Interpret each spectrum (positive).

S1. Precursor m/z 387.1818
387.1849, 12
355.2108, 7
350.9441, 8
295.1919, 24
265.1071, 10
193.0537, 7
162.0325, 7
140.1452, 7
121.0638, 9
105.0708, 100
Ion formula probably C22H27O6+. Confidence 0.75. It comes off at 12.9 min.
Annotated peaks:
  105.0708 = C8H9+
  265.1071 = C14H17O5+
  387.1849 = C22H27O6+ (precursor)
Chance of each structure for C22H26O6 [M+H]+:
  Cc1ccc(C2OC3COC(c4ccc(C)cc4)OC3C(C(O)CO)O2)cc1 0.43
  other 0.57

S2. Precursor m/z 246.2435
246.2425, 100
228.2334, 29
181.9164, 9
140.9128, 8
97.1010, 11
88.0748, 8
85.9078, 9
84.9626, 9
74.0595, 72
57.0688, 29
Ion C14H32NO2+, likely [M+H]+ of C14H31NO2; structure open. Confidence 0.89. It comes off at 12.9 min.
Annotated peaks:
  74.0595 = C3H8NO+
  97.1010 = C7H13+
  228.2334 = C14H30NO+ (loss of H2O)
  246.2425 = C14H32NO2+ (precursor)

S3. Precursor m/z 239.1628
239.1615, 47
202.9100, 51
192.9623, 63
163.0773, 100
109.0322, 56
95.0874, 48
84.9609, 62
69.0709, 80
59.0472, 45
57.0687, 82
No formula scored well. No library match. It comes off at 12.9 min.

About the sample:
Species: Mus musculus
MS platform: 6545 Q-TOF LC/MS
Study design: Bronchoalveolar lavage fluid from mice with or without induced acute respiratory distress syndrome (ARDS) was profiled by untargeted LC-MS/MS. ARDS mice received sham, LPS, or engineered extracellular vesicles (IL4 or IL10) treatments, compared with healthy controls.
Run details: treatment: ARDS, sham treatment; health: ARDS; material: bronchoalveolar lavage fluid; extract: chloroform-methanol-water (1:3:1); latitude and longitude as deposited: 40.00 N, 83.02 W
Data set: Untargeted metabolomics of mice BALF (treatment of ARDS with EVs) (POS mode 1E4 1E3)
Tags: BALF, Mouse, ARDS, lung inflammation, Extracellular vesicles
